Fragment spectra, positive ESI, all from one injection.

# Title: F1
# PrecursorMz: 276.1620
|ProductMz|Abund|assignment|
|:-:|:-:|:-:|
|276.1619|258|C16H22NO3+ (precursor)|
|274.1863|999||
|273.2075|310||
|229.1123|26||
|228.9291|26||
|217.0894|27||
|216.1045|32||
|215.1311|24||
|202.0877|226|C12H12NO2+ (C4H10O lost)|
|190.0829|30||
|189.0778|64||
|188.0718|333|C11H10NO2+ (C5H12O lost)|
|187.1091|45||
|186.0917|32||
|176.0659|201||
|175.0635|964||
|174.0601|39||
|173.0806|71||
|172.0766|50|C11H10NO+|
|162.0581|42||
|161.0822|25||
|160.0681|49||
|159.0695|154||
|147.0765|41||
|146.0613|70|C9H8NO+|
|131.0713|26||
|130.0662|26||
|117.0561|27||
-> Likely formula C16H21NO3 ([M+H]+, ion C16H22NO3+). This scan alone may not settle the call. Estimated probability 0.75. It comes off at 4.4 min.
Possible structures (probability): 2-heptyl-1,3-dihydroxyquinolin-4-one, CCCCCCCc1c(O)c(=O)c2ccccc2n1O as [M+H]+ (11%) | 1-hydroxy-2-(7-hydroxyheptyl)quinolin-1-ium-4-ol, OCCCCCCCc1cc(O)c2ccccc2[n+]1O as [M+H]+ (9%) | 3-hydroxy-2-(7-hydroxyheptyl)-1H-quinolin-4-one, OCCCCCCCc1nc2ccccc2c(O)c1O as [M+H]+ (in silico) (9%) | none of these (71%)

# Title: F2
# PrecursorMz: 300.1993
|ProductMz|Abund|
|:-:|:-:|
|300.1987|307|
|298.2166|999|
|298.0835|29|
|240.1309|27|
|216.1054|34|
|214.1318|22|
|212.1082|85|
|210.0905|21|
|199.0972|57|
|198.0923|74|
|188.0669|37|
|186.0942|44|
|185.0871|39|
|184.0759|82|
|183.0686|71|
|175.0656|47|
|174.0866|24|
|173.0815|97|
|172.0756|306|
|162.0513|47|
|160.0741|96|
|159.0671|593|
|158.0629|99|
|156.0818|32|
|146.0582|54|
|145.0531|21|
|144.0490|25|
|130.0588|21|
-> Likely formula C19H25NO2 ([M+H]+, ion C19H26NO2+). It comes off at 4.5 min.

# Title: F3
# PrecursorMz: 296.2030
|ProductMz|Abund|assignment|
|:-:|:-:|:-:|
|296.2001|289|C20H26NO+ (precursor)|
|242.1628|47||
|225.1226|79||
|224.1228|31||
|214.1225|37||
|211.1054|41||
|210.0846|94||
|209.0972|53|C15H13O+ (C5H13N lost)|
|199.0999|108||
|198.0895|57|C13H12NO+ (C7H14 lost)|
|197.0815|53||
|196.0806|63||
|185.0760|53||
|184.0765|228|C12H10NO+|
|183.0682|151||
|176.0706|59||
|174.0831|67||
|173.0813|206||
|172.0755|997|C11H10NO+|
|160.0745|131|C10H10NO+|
|159.0676|999||
|158.0548|59||
|145.0530|49||
|144.0446|39||
|132.0434|55|C8H6NO+|
|130.0661|128|C9H8N+|
|120.0469|37||
-> Tentative composition C20H26NO+. Class: Quinolines and derivatives. This scan alone may not settle the call. Estimated probability 0.88. It comes off at 4.5 min.

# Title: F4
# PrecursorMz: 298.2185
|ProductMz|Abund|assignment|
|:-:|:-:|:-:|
|298.2156|999|C20H28NO+ (precursor)|
|296.1983|63||
|282.1830|16||
|228.1293|15||
|216.0998|23||
|214.1320|20||
|212.1073|29|C14H14NO+ (C6H14 lost)|
|210.0950|26||
|202.0961|17||
|200.1033|29||
|199.0923|36||
|198.0933|93|C13H12NO+|
|196.0719|17||
|186.0923|33|C12H12NO+|
|185.0829|19||
|184.0766|62|C12H10NO+|
|176.0696|14||
|175.0601|40||
|174.0602|17||
|173.0833|76||
|172.0758|388|C11H10NO+|
|162.0574|18||
|160.0756|87|C10H10NO+|
|159.0690|445||
|158.0625|55||
|156.0764|18||
|145.0563|33||
|144.1749|15||
-> Tentatively CCCCCCCCC=CCc1cc(=O)c2ccccc2[nH]1 or a related isomer (C20H27NO, [M+H]+). Class: Quinolines and derivatives. Estimated probability 0.51. It comes off at 4.6 min.
Possible structures for C20H27NO [M+H]+ (probability): CCCCCCCCC=CCc1cc(=O)c2ccccc2[nH]1 (51%) | 2-[(E)-dec-1-enyl]-1-methylquinolin-4-one, CCCCCCCCC=Cc1cc(=O)c2ccccc2n1C (6%) | 2-octyl-1-prop-1-enylquinolin-4-one, CC=Cn1c(CCCCCCCC)cc(=O)c2ccccc21 (4%) | none of these (39%)

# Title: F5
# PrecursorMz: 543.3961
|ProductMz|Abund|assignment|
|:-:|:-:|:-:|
|402.2202|33||
|318.0913|28||
|290.2090|26||
|289.2110|28||
|288.1903|105||
|286.1839|33||
|274.2093|60||
|273.2037|392||
|272.2025|999|C18H26NO+|
|272.0648|26||
|271.1615|34||
|270.1875|269|C18H24NO+|
|202.0790|36||
|185.0051|32||
|71.0678|38||
-> Tentative composition C36H51N2O2+. Estimated probability 0.82. It comes off at 4.6 min.

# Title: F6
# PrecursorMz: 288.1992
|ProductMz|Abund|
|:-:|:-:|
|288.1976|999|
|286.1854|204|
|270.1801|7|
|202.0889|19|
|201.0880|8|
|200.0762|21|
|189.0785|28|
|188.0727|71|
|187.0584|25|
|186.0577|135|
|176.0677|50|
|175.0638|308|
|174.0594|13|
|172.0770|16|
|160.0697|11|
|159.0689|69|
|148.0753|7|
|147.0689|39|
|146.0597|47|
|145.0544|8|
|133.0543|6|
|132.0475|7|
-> Likely calcium adduct ion: CaC17H30N+. Estimated probability 0.56. It comes off at 4.7 min.

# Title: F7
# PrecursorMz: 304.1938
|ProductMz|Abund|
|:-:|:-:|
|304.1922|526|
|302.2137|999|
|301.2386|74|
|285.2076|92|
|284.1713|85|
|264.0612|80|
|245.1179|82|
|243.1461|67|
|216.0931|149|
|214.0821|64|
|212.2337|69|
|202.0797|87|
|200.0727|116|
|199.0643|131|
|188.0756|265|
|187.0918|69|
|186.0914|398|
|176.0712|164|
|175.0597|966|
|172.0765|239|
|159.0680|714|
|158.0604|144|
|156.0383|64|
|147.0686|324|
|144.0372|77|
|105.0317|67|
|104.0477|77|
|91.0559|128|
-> Tentative composition C18H26NO3+. This scan alone may not settle the call. It comes off at 4.9 min.

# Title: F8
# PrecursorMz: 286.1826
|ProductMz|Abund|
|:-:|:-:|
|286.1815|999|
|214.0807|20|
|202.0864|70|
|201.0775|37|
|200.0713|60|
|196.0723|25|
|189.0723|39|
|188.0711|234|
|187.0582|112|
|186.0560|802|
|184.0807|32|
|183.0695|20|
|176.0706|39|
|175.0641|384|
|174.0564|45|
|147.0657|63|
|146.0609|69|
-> Likely calcium adduct ion: CaC15H29NNa+. Estimated probability 0.79. It comes off at 4.9 min.

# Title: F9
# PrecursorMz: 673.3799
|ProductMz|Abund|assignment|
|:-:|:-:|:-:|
|673.3776|999|C32H58NaO13+ (precursor)|
|669.4185|42||
|556.2192|42||
|529.3438|44||
|528.3372|54||
|527.3209|218||
|504.2516|156||
|503.2460|205||
|415.2354|40|C21H35O8+|
|409.1663|62||
|391.1641|97|C17H27O10+|
|382.2702|125||
|381.2632|913||
|357.1842|141||
|333.1138|259||
|316.1033|61||
|315.1038|619||
|287.1084|46||
|269.1088|47||
|263.1095|44||
|251.0917|43||
|228.0927|46||
|227.0912|47||
|211.1302|308|C10H20NaO3+|
|169.0508|168|C8H9O4+|
|167.0007|50||
|158.9941|39|C5H3O6+|
|85.0288|74|C4H5O2+|
-> Tentatively Rha-Rha-C10-C10, CCCCCCCC(CC(=O)O)OC(=O)CC(CCCCCCC)OC1OC(C)C(O)C(O)C1OC1OC(C)C(O)C(O)C1O or a related isomer (C32H58O13, [M+Na]+). Class: Fatty Acyls. Estimated probability 0.63. It comes off at 5.0 min.
Possible structures for C32H58O13 [M+Na]+ (probability): Rha-Rha-C10-C10, CCCCCCCC(CC(=O)O)OC(=O)CC(CCCCCCC)OC1OC(C)C(O)C(O)C1OC1OC(C)C(O)C(O)C1O (63%) | CCCCCCCC(CC(=O)O)OC(=O)CC(CCCCCCC)OC1OC(C)C(O)C(OC2OC(C)C(O)C(O)C2O)C1O (6%) | CCCCCCCC(CC(=O)O)OC(=O)CC(CCCCCCC)OC1(OC2OC(C)C(O)C(O)C2O)COC(C)C(O)C1O (5%) | CCCCCC(C)C(CC(=O)O)OC(=O)CC(OC1OC(C)C(O)C(O)C1OC1OC(C)C(O)C(O)C1O)C(C)CCCCC (4%) | none of these (22%)

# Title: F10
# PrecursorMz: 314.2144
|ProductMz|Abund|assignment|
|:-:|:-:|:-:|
|314.2122|999|C20H28NO2+ (precursor)|
|312.2315|519||
|298.2140|50||
|228.1362|30|C15H18NO+ (C5H10O lost)|
|226.1210|33|C15H16NO+ (C5H12O lost)|
|216.1043|34|C13H14NO2+ (C7H14 lost)|
|214.1161|27||
|212.1080|25|C14H14NO+|
|202.0868|27|C12H12NO2+|
|200.0720|29|C12H10NO2+|
|198.0918|116|C13H12NO+|
|189.0783|34||
|188.0719|263|C11H10NO2+|
|186.0860|181||
|184.0766|162|C12H10NO+|
|183.0671|49||
|176.0694|34||
|175.0641|412||
|174.0569|95|C10H8NO2+|
|173.0860|38||
|172.0769|200|C11H10NO+|
|162.0574|76||
|160.0749|103||
|159.0694|560||
|158.0589|59|C10H8NO+|
|154.0658|26|C11H8N+|
|147.0650|67||
|146.0615|188|C9H8NO+|
-> Likely formula C20H27NO2 ([M+H]+, ion C20H28NO2+). Estimated probability 0.70. It comes off at 5.1 min.
Possible structures for C20H27NO2 [M+H]+ (probability): 1-hydroxy-2-[(Z)-undec-4-enyl]quinolin-4-one, CCCCCCC=CCCCc1cc(=O)c2ccccc2n1O (7%) | 1-methoxy-3-methyl-2-[(E)-non-2-enyl]quinolin-4-one, CCCCCCC=CCc1c(C)c(=O)c2ccccc2n1OC (5%) | none of these (88%)

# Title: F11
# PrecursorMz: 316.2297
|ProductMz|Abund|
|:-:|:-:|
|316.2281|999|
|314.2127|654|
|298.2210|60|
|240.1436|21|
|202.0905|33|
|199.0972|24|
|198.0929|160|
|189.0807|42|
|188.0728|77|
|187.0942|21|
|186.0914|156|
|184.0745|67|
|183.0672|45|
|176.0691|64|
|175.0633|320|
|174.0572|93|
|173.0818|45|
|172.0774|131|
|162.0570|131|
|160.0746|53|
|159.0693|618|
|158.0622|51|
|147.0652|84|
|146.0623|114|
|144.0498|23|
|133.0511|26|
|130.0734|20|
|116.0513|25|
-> Likely formula C20H29NO2 ([M+H]+, ion C20H30NO2+). It comes off at 5.1 min.

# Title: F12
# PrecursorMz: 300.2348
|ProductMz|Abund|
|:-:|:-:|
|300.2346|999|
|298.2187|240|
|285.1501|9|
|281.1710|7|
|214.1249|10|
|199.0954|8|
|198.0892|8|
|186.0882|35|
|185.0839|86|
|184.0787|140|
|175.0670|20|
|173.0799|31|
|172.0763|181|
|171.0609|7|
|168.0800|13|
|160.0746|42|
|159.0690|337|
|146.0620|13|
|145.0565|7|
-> Likely 2-Undecyl-4(1H)-quinolinone, CCCCCCCCCCCc1cc(=O)c2ccccc2[nH]1 or a close isomer (C20H29NO, [M+H]+). It comes off at 5.2 min.

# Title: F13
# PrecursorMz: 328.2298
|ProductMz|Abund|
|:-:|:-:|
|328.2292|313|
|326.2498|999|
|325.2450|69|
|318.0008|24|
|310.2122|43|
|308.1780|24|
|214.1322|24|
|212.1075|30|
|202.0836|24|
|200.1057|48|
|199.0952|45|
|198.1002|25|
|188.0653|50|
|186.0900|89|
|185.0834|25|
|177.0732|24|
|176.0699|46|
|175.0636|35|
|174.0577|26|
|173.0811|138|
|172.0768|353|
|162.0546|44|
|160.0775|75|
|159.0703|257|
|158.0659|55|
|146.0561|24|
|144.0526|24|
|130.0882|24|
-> Likely formula C21H29NO2 ([M+H]+, ion C21H30NO2+). Much of the strong signal is not assigned to this ion. It comes off at 5.2 min.

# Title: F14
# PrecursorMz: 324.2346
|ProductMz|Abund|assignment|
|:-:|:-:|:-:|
|324.2325|999|C22H30NO+ (precursor)|
|297.2002|67||
|225.1168|111||
|224.1042|58||
|212.1131|56||
|211.1025|58||
|210.0891|60|C14H12NO+|
|200.1025|151||
|199.0988|169||
|198.0887|470||
|197.0820|79||
|188.0783|53||
|186.0888|90||
|185.0840|125||
|184.0777|602|C12H10NO+|
|183.0712|225||
|182.1040|67||
|180.0883|56||
|174.0576|60||
|173.0842|93||
|172.0757|672|C11H10NO+|
|171.0109|76||
|168.0836|67||
|166.0711|74||
|161.0824|125||
|160.0774|51|C10H10NO+|
|159.0702|447||
|120.0471|97||
-> Tentative composition C22H30NO+. Estimated probability 0.75. It comes off at 5.2 min.

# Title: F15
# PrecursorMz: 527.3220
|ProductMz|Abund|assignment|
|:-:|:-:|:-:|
|527.3211|999|C26H48NaO9+ (precursor)|
|509.3102|36|C26H46NaO8+ (H2O lost)|
|465.9464|48||
|425.2304|43||
|412.2662|36||
|411.2046|59||
|383.2552|57||
|382.2663|198||
|381.2635|717||
|358.1973|117||
|357.1895|577||
|331.1366|53||
|301.1028|39||
|293.7381|52||
|263.0439|66||
|261.0972|41||
|228.1296|45||
|227.0335|35||
|215.1159|37||
|212.1356|102||
|211.1317|804||
|198.0944|55||
|187.0557|182||
|185.0834|61||
|169.0433|154||
|160.0002|35||
|147.0670|38|C6H11O4+|
|98.9753|45||
-> Likely Rha-C10-C10, CCCCCCCC(CC(=O)O)OC(=O)CC(CCCCCCC)OC1OC(C)C(O)C(O)C1O or a close isomer (C26H48O9, [M+Na]+). Class: Fatty Acyls. Estimated probability 0.78. It comes off at 5.3 min.
Possible structures for C26H48O9 [M+Na]+ (probability): Rha-C10-C10, CCCCCCCC(CC(=O)O)OC(=O)CC(CCCCCCC)OC1OC(C)C(O)C(O)C1O (78%) | none of these (22%)

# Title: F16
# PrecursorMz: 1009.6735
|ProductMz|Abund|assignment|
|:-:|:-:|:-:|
|360.2841|25||
|359.2774|138||
|342.2725|32||
|341.2704|155|C20H37O4+|
|323.2585|30||
|294.1285|22||
|293.1245|137|C12H21O8+|
|275.1130|59|C12H19O7+|
|257.1038|31||
|239.0934|53|C12H15O5+|
|190.1512|39||
|189.1498|349|C10H21O3+|
|172.1432|94||
|171.1391|999|C10H19O2+|
|154.1325|52||
|153.1286|605|C10H17O+|
|153.0544|36||
|135.1181|85|C10H15+|
|129.0564|29||
|111.0480|28||
-> Tentatively Rha-C10-C10, CCCCCCCC(CC(=O)O)OC(=O)CC(CCCCCCC)OC1OC(C)C(O)C(O)C1O or a related isomer (C26H48O9, [2M+H]+). Class: Fatty Acyls. Another ion of the same compound would help confirm this. Estimated probability 0.62. It comes off at 5.3 min.

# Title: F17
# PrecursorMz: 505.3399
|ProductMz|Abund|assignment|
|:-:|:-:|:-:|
|172.1434|34||
|171.1381|527|C10H19O2+|
|154.1311|120||
|153.1284|999|C10H17O+|
|136.1194|35||
|135.1179|275|C10H15+|
|111.1153|45|C8H15+|
|109.1053|26||
|107.0876|54||
|97.0664|29||
|95.0881|20||
|93.0739|31||
|83.0872|51|C6H11+|
-> Likely Rha-C10-C10, CCCCCCCC(CC(=O)O)OC(=O)CC(CCCCCCC)OC1OC(C)C(O)C(O)C1O or a close isomer (C26H48O9, [M+H]+). Class: Fatty Acyls. Estimated probability 0.80. It comes off at 5.3 min.
Possible structures for C26H48O9 [M+H]+ (probability): Rha-C10-C10, CCCCCCCC(CC(=O)O)OC(=O)CC(CCCCCCC)OC1OC(C)C(O)C(O)C1O (80%) | none of these (20%)

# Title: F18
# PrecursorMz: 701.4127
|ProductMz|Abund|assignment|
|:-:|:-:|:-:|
|701.4111|999|C34H62NaO13+ (precursor)|
|677.9384|43||
|589.3327|43||
|557.3473|116||
|556.3485|66||
|555.3510|208|C28H52NaO9+|
|539.1998|49||
|538.2234|33||
|531.2601|84||
|519.1900|43||
|503.2472|253||
|410.2953|198||
|409.2963|703||
|386.2131|52||
|385.2242|34|C20H33O7+|
|357.1925|84||
|333.1157|129||
|331.1252|44|C11H23O11+|
|316.1075|116||
|315.1040|579||
|257.0962|44||
|256.1364|36||
|211.1304|239||
|187.0310|33||
|169.0496|39|C8H9O4+|
|154.1216|37||
|154.0583|31||
|85.0289|79|C4H5O2+|
-> Likely formula C34H62O13 ([M+Na]+, ion C34H62NaO13+). Class: Fatty Acyls. Estimated probability 0.94. It comes off at 5.4 min.
Possible structures for C34H62O13 [M+Na]+ (probability): CCCCCCCCCC(CC(=O)O)OC(=O)CC(CCCCCCC)OC1OC(C)C(O)C(O)C1OC1OC(C)C(O)C(O)C1O (30%) | none of these (70%)

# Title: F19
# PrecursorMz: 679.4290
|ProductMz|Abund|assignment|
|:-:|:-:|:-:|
|293.1196|159||
|275.1063|161|C19H15O2+|
|240.0945|127||
|239.0911|244|C12H15O5+|
|221.0800|61|C12H13O4+|
|201.0746|84|C9H13O5+|
|199.1692|600|C12H23O2+|
|189.1482|190|C10H21O3+|
|189.0759|82|C8H13O5+|
|182.1591|85||
|181.1588|889|C12H21O+|
|172.1389|194||
|171.1378|999|C10H19O2+|
|171.0633|63|C8H11O4+|
|167.0745|81||
|163.1474|646|C12H19+|
|154.1344|109||
|153.1269|896|C10H17O+|
|153.0528|102|C8H9O3+|
|151.0743|70|C9H11O2+|
|147.0668|61|C6H11O4+|
|135.1181|140|C10H15+|
|129.0552|137|C6H9O3+|
|125.0963|99|C8H13O+|
|111.0473|185||
|109.1025|80|C8H13+|
|87.0460|126||
|85.0279|63|C4H5O2+|
-> Tentatively CCCCCCCCCC(CC(=O)OC(CCCCCCC)CC(=O)O)OC1OC(C)C(O)C(O)C1OC1OC(C)C(O)C(O)C1O or a related isomer (C34H62O13, [M+H]+). Class: Fatty Acyls. Estimated probability 0.52. It comes off at 5.4 min.
Possible structures for C34H62O13 [M+H]+ (probability): CCCCCCCCCC(CC(=O)OC(CCCCCCC)CC(=O)O)OC1OC(C)C(O)C(O)C1OC1OC(C)C(O)C(O)C1O (18%) | CCCCCCCCCC(CC(=O)O)OC(=O)CC(CCCCCCC)OC1OC(C)C(O)C(O)C1OC1OC(C)C(O)C(O)C1O (14%) | none of these (68%)

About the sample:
Source: Pseudomonas aeruginosa
Acquired on: microTOF LC
Preparation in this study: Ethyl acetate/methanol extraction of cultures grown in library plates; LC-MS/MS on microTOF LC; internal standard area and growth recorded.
Study design: A full P. aeruginosa PA14 transposon mutant library was grown in plates and extracted with ethyl acetate/methanol. Extracts were analyzed by LC-MS/MS to link individual gene disruptions to changes in metabolite production.
Strain: PA14
Extract: ethyl acetate/methanol
Genotype: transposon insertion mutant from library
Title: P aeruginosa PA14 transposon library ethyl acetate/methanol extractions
Tags: proteomics
Accession: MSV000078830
